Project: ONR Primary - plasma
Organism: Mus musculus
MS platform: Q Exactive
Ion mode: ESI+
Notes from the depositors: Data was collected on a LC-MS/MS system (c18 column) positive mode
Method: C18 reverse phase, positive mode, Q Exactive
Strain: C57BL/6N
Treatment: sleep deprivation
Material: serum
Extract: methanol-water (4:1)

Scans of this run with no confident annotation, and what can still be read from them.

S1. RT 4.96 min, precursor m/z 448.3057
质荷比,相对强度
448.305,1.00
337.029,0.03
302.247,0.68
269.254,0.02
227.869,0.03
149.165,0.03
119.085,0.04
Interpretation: Ion formula probably C26H42NO5+. A better scan would help confirm this.
Peak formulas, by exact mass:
  448.305 C26H42NO5+ (precursor)
  302.247 C20H32NO+
  119.085 C9H11+

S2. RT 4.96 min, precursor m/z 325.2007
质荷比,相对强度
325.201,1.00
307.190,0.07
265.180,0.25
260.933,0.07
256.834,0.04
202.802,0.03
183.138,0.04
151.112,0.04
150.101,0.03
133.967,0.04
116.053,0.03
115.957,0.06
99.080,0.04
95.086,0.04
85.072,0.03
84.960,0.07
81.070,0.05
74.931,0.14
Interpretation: Ion formula probably C18H29O5+. A better scan would help confirm this.

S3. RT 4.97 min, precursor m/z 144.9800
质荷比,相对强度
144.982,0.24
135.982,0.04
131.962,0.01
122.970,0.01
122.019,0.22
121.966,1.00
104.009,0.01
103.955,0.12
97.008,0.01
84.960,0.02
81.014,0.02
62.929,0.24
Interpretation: Likely inorganic or metal-containing ion.

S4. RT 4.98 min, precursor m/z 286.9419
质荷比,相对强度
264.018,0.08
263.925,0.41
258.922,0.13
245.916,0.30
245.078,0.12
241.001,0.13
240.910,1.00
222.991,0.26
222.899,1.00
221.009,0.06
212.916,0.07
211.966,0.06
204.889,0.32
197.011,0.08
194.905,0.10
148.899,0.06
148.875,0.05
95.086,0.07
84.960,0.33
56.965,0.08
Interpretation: Likely inorganic or metal-containing ion.

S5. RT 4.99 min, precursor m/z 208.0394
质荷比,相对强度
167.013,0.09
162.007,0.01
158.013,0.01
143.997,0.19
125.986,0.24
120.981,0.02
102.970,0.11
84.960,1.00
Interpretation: Probably not a sample metabolite as such: calcium adduct ion, CaC7H10N3O2+.

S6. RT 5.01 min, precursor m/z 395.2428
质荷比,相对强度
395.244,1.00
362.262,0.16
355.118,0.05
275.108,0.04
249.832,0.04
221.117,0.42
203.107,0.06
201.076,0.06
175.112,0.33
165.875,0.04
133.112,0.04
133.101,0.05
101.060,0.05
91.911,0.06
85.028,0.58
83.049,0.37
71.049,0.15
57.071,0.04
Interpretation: Ion formula probably C22H35O6+. This ion alone may not settle the call.
Peak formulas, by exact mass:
  395.244 C22H35O6+ (precursor)
  221.117 C13H17O3+
  203.107 C13H15O2+
  201.076 C9H13O5+
  175.112 C12H15O+
  133.101 C10H13+
  101.060 C5H9O2+
  85.028 C4H5O2+
  83.049 C5H7O+
  71.049 C4H7O+
  57.071 C4H9+

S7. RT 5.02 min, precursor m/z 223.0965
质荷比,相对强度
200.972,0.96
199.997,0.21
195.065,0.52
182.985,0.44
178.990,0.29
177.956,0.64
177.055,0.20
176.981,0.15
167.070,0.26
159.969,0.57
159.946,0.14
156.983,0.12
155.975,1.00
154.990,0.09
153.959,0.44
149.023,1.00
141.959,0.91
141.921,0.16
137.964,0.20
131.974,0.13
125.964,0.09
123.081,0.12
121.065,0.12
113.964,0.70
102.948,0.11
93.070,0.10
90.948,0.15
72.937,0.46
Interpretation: Ion C12H15O4+, likely [M+H]+ of C12H14O4; structure open. Some main peaks are unassigned, so the spectrum may be mixed.

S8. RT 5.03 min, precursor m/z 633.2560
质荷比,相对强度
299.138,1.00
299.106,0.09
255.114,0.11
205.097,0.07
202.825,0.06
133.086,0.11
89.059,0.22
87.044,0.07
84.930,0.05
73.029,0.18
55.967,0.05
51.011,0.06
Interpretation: Fragments with one fitting formula: 89.059 C4H9O2+, 87.044 C4H7O2+, 73.029 C3H5O2+. No formula scored well. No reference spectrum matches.
